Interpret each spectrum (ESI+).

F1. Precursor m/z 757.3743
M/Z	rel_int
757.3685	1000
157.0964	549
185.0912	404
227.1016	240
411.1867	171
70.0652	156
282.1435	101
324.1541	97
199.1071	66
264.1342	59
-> Likely formula C32H52N8O13 ([M+H]+, ion C32H53N8O13+). (p = 0.77). RT = 3.0 min.
Peak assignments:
  757.3685 C32H53N8O13+ (precursor)
  264.1342 C13H18N3O3+
  199.1071 C9H15N2O3+
  185.0912 C8H13N2O3+
  157.0964 C7H13N2O2+
  70.0652 C4H8N+

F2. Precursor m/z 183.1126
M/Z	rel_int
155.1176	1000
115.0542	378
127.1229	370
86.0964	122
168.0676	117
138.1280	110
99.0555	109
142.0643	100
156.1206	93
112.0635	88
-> Likely formula C9H14N2O2 ([M+H]+, ion C9H15N2O2+). (p = 0.79). RT = 3.1 min.
Ranked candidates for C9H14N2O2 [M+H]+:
  Cyclo(dehydroala-Leu), C=C1NC(=O)C(CC(C)C)NC1=O, p=25%
  Brevibactin B, CC=C1NC(=O)C(C(C)C)NC1=O, p=4%
  other, p=71%
Peak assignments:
  155.1176 C8H15N2O+ (CO lost)
  127.1229 C7H15N2+ (C2O2 lost)
  99.0555 C4H7N2O+ (C5H8O lost)
  86.0964 C5H12N+ (C4H3NO2 lost)

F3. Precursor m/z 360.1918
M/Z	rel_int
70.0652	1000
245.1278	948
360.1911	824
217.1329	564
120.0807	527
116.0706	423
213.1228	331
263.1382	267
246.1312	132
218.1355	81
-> [M+H]+ of C19H25N3O4; probably Phe-Pro-Pro, NC(Cc1ccccc1)C(=O)N1CCCC1C(=O)N1CCCC1C(=O)O or a near isomer. (p = 0.75). RT = 3.1 min.
Ranked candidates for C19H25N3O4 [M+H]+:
  Phe-Pro-Pro, NC(Cc1ccccc1)C(=O)N1CCCC1C(=O)N1CCCC1C(=O)O, p=75%
  other, p=25%
Peak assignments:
  360.1911 C19H26N3O4+ (precursor)
  263.1382 C14H19N2O3+ (C5H7NO lost)
  245.1278 C14H17N2O2+
  217.1329 C13H17N2O+
  213.1228 C10H17N2O3+
  120.0807 C8H10N+
  116.0706 C5H10NO2+
  70.0652 C4H8N+

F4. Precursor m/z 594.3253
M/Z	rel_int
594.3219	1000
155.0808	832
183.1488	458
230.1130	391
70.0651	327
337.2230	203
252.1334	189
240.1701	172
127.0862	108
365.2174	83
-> [M+H]+ of C27H43N7O8; a weak lead is CCC(C)C(NC(=O)C1CCCN1C(=O)CNC(=O)C1CCCN1)C(=O)N1CCCC1C(=O)NC(CC(N)=O)C(=O)O or something close to it. (p = 0.60). RT = 3.1 min.
Ranked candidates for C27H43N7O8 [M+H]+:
  CCC(C)C(NC(=O)C1CCCN1C(=O)CNC(=O)C1CCCN1)C(=O)N1CCCC1C(=O)NC(CC(N)=O)C(=O)O, p=60%
  other, p=40%
Peak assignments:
  594.3219 C27H44N7O8+ (precursor)
  252.1334 C12H18N3O3+
  240.1701 C12H22N3O2+
  230.1130 C9H16N3O4+
  183.1488 C10H19N2O+
  155.0808 C7H11N2O2+
  127.0862 C6H11N2O+
  70.0651 C4H8N+

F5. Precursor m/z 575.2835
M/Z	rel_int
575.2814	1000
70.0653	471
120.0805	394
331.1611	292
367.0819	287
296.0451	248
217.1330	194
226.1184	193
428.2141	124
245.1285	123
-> [M+H]+ of C27H38N6O8; probably NC(=O)CCC(NC(=O)C1CCCN1C(=O)C1CCCN1C(=O)C(N)Cc1ccccc1)C(=O)NC(CO)C(=O)O or a near isomer. Likely class: Polypeptides. (p = 0.72). RT = 3.1 min.
Ranked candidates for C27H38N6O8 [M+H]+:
  NC(=O)CCC(NC(=O)C1CCCN1C(=O)C1CCCN1C(=O)C(N)Cc1ccccc1)C(=O)NC(CO)C(=O)O, p=72%
  other, p=28%
Peak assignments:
  575.2814 C27H39N6O8+ (precursor)
  428.2141 C18H30N5O7+
  331.1611 C13H23N4O6+
  245.1285 C14H17N2O2+
  226.1184 C10H16N3O3+
  217.1330 C13H17N2O+
  120.0805 C8H10N+
  70.0653 C4H8N+

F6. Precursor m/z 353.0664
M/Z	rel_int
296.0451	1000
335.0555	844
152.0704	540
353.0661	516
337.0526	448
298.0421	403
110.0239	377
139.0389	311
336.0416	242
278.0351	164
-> Ion formula probably C13H19Cl2N2O5+. (p = 0.68). RT = 3.2 min.
Ranked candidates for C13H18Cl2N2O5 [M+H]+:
  CC1(C(Cl)Cl)OC(=O)C2=C(O)CC(O)CC2C1NC(=O)CN (in silico), p=22%
  other, p=78%
Peak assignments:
  353.0661 C13H19Cl2N2O5+ (precursor)
  335.0555 C13H17Cl2N2O4+ (H2O lost)
  296.0451 C11H16Cl2NO4+ (C2H3NO lost)
  278.0351 C11H14Cl2NO3+ (C2H5NO2 lost)
  152.0704 C8H10NO2+
  139.0389 C7H7O3+
  110.0239 C5H4NO2+

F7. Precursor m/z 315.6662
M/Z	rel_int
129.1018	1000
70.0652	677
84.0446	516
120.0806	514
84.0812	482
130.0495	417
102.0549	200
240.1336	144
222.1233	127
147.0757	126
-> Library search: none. No confident formula. By mass alone: 102.0549 C4H8NO2+, 84.0812 C5H10N+, 84.0446 C4H6NO+, 70.0652 C4H8N+. Commonly read as 84.0812 (lysine or pipecolate immonium), 84.0446 (glutamate or glutamine fragment), 70.0652 (proline immonium), though other structures fit. RT = 3.2 min

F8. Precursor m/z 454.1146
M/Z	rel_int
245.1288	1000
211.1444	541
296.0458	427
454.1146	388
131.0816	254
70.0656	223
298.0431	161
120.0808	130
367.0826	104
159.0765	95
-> Likely formula C17H25Cl2N3O7 ([M+H]+, ion C17H26Cl2N3O7+). This scan alone may not settle the call. (p = 0.88). RT = 3.3 min.
Ranked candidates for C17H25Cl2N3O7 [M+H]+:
  CC(N)C(=O)NC(C)C(=O)NC1C2C(=C(O)OC1(C)C(Cl)Cl)C(=O)CC(O)C2O (in silico), p=7%
  CC(N)C(=O)CC(NC1C2C(C(=O)CC(O)C2O)C(=O)OC1(C)C(Cl)Cl)C(N)=O, p=6%
  other, p=87%
Peak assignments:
  454.1146 C17H26Cl2N3O7+ (precursor)
  367.0826 C14H21Cl2N2O5+ (C3H5NO2 lost)
  298.0431 C8H13ClN3O7+
  296.0458 C11H16Cl2NO4+
  245.1288 C14H17N2O2+
  211.1444 C11H19N2O2+
  159.0765 C6H11N2O3+
  131.0816 C5H11N2O2+
  120.0808 C8H10N+
  70.0656 C4H8N+

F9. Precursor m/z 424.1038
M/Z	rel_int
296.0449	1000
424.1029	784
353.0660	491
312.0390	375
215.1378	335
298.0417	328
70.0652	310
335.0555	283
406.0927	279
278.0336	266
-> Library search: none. No confident formula. Neutral losses: H2O to 406.0927. By mass alone: 70.0652 C4H8N+. Commonly read as 70.0652 (proline immonium), though other structures fit. RT = 3.5 min

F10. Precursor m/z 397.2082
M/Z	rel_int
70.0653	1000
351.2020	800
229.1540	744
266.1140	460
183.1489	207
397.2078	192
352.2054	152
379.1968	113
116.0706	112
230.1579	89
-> Likely formula C18H28N4O6 ([M+H]+, ion C18H29N4O6+). Likely class: Polypeptides. (p = 0.88). RT = 3.5 min.
Ranked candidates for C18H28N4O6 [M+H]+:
  CCC(C)C(NC(=O)C1CCCN1C(=O)CNC(=O)C1CCC(=O)N1)C(=O)O (in silico), p=11%
  CC(C)CC(NC(=O)C1CCCN1C(=O)CNC(=O)C1CCC(=O)N1)C(=O)O (in silico), p=3%
  other, p=86%
Peak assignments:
  397.2078 C18H29N4O6+ (precursor)
  379.1968 C18H27N4O5+ (H2O lost)
  351.2020 C17H27N4O4+ (CH2O2 lost)
  266.1140 C12H16N3O4+
  229.1540 C11H21N2O3+
  183.1489 C10H19N2O+
  116.0706 C5H10NO2+
  70.0653 C4H8N+

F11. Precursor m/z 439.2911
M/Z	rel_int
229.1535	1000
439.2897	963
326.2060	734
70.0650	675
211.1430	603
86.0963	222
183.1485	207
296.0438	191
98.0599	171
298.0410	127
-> Likely formula C22H38N4O5 ([M+H]+, ion C22H39N4O5+). RT = 3.5 min

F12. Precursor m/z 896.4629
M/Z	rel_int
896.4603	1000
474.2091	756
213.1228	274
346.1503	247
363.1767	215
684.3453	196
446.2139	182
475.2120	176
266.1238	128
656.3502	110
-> Ion formula probably C42H62N11O11+. (p = 0.56). RT = 3.6 min.
Peak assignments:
  896.4603 C42H62N11O11+ (precursor)
  213.1228 C10H17N2O3+

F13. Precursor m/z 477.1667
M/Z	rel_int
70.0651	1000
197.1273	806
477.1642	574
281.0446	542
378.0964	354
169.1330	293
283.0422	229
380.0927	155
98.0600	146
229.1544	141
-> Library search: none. No confident formula. By mass alone: 98.0600 C5H8NO+, 70.0651 C4H8N+. Commonly read as 70.0651 (proline immonium), though other structures fit. RT = 3.6 min

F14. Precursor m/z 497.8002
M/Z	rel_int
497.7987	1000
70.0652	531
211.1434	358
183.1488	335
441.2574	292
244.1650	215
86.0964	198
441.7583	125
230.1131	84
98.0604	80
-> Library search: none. No confident formula. By mass alone: 98.0604 C5H8NO+, 86.0964 C5H12N+, 70.0652 C4H8N+. Commonly read as 86.0964 (leucine or isoleucine immonium), 70.0652 (proline immonium), though other structures fit. RT = 3.7 min

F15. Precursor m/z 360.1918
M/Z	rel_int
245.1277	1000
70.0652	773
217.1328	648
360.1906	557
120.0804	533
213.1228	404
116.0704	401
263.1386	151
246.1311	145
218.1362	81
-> [M+H]+ of C19H25N3O4; probably Phe-Pro-Pro, NC(Cc1ccccc1)C(=O)N1CCCC1C(=O)N1CCCC1C(=O)O or a near isomer. Likely class: Polypeptides. (p = 0.75). RT = 3.7 min.
Ranked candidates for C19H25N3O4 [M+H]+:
  Phe-Pro-Pro, NC(Cc1ccccc1)C(=O)N1CCCC1C(=O)N1CCCC1C(=O)O, p=75%
  other, p=25%
Peak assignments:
  360.1906 C19H26N3O4+ (precursor)
  263.1386 C14H19N2O3+ (C5H7NO lost)
  245.1277 C14H17N2O2+
  217.1328 C13H17N2O+
  213.1228 C10H17N2O3+
  120.0804 C8H10N+
  116.0704 C5H10NO2+
  70.0652 C4H8N+

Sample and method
Source: Burkholderia
MS platform: impact
Preparation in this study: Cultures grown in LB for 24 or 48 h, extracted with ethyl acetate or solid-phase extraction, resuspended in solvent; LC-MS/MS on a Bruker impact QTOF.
Strain: Burkholderia multivorans CF-1
Medium: LB
Extract: solid-phase extraction
Time: 48 h
Title: Burkholderia trimethoprim LB
